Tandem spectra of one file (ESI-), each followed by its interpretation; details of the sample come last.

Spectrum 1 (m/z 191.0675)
'57.034' '6' [C3H5O- (loss of C3H6N2O4)]
'67.018' '1'
'85.029' '28' [C4H5O2- (loss of C2H6N2O3)]
'87.008' '43' [C3H3O3- (loss of C3H8N2O2)]
'87.924' '1'
'102.948' '7'
'110.985' '2'
'111.008' '100' [C5H3O3- (loss of CH8N2O2)]
'129.018' '7' [C5H5O4- (loss of CH6N2O)]
'130.998' '1'
'146.938' '3'
'154.997' '1'
'173.009' '3'
What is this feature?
Tentative composition C6H11N2O5-. The spectrum may be mixed. RT = 3.3 min Collision energy 57.

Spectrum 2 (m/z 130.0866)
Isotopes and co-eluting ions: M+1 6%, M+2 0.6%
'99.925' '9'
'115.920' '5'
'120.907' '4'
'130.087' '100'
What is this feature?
Tentative composition C6H12NO2-. RT = 3.3 min Collision energy 57.

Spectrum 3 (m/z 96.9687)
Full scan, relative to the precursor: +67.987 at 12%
'61.968' '1'
'78.958' '100' [CClO2- (loss of H2O)]
'79.956' '1'
'96.968' '11' [precursor]
What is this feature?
Tentative composition CH2ClO3-. A better scan would help confirm this. RT = 3.3 min Collision energy 57.

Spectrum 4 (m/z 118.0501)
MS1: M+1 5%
'63.044' '24' [C2H7O2- (loss of C2HNO)]
'72.008' '36' [C2H2NO2- (loss of C2H6O)]
'74.024' '57' [C2H4NO2- (loss of C2H4O)]
'100.925' '100'
Annotation?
The ion is C4H8NO3-. RT = 3.3 min Collision energy 57.

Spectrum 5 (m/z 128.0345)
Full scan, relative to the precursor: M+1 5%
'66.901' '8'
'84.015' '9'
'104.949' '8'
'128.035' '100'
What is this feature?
Tentative composition C5H6NO3-. RT = 3.3 min Collision energy 57.

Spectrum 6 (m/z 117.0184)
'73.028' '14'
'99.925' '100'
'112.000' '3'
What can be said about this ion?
Tentative composition C4H5O4-. The spectrum may be mixed. RT = 3.3 min Collision energy 57.

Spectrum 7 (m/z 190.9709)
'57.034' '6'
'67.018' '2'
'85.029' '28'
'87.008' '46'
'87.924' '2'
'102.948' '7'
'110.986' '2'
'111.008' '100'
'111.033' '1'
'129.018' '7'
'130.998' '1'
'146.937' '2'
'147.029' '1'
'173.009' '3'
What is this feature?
Unknown. The spectrum may be mixed. RT = 3.3 min Collision energy 57.

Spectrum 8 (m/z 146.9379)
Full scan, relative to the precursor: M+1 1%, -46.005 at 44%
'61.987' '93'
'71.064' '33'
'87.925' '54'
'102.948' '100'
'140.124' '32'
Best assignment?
Reads as inorganic or metal-containing ion. RT = 3.3 min Collision energy 57.

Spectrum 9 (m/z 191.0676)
'57.034' '6' [C3H5O- (loss of C3H6N2O4)]
'67.018' '2'
'85.029' '25' [C4H5O2- (loss of C2H6N2O3)]
'87.008' '48' [C3H3O3- (loss of C3H8N2O2)]
'87.924' '1'
'102.948' '6'
'110.984' '2'
'111.008' '100' [C5H3O3- (loss of CH8N2O2)]
'129.019' '7' [C5H5O4- (loss of CH6N2O)]
'130.997' '1'
'146.938' '2'
'173.008' '3'
Best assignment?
Tentative composition C6H11N2O5-. The spectrum may be mixed. RT = 3.3 min Collision energy 57.

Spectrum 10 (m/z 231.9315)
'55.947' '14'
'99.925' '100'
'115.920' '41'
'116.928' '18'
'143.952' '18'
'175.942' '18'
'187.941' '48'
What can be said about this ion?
Reads as inorganic or metal-containing ion. RT = 3.3 min Collision energy 57.

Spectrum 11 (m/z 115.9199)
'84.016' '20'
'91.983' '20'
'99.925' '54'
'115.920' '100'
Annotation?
Reads as inorganic or metal-containing ion. A better scan would help confirm this. The spectrum may be mixed. RT = 3.3 min Collision energy 57.

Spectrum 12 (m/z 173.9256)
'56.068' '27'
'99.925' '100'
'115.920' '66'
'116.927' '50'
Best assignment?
Reads as metal adduct ion. RT = 3.3 min Collision energy 57.

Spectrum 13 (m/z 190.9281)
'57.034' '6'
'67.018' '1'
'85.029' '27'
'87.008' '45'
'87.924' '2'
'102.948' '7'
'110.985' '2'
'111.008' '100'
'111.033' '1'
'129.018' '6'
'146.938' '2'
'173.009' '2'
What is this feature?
Reads as inorganic or metal-containing ion. A better scan would help confirm this. The spectrum may be mixed. RT = 3.3 min Collision energy 57.

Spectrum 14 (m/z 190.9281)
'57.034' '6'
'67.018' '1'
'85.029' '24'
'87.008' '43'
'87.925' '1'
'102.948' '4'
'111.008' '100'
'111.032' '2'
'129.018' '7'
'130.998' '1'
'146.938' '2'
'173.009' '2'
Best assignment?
Reads as inorganic or metal-containing ion. A better scan would help confirm this. The spectrum may be mixed. RT = 3.2 min Collision energy 57.

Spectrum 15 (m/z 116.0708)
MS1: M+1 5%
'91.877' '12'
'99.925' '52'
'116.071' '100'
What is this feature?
The ion is C5H10NO2-. A better scan would help confirm this. RT = 3.3 min Collision energy 57.

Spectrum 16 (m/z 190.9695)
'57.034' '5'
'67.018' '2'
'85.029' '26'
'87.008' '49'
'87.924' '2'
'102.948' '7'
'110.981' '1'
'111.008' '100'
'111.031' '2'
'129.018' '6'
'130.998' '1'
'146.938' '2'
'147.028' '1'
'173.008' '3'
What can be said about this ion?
Unassigned. The spectrum may be mixed. RT = 3.3 min Collision energy 57.

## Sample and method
Acquired on: Thermo Q Exactive HF hybrid Orbitrap
This injection: run type: medium control; treatment: Nadolol; medium: Brain Heart Infusion; dose: 20 µM; material: bacterial growth medium; chromatography: HILIC; ACQUITY UPLC BEH Amide (150 x 2.1mm,1.7um)
Data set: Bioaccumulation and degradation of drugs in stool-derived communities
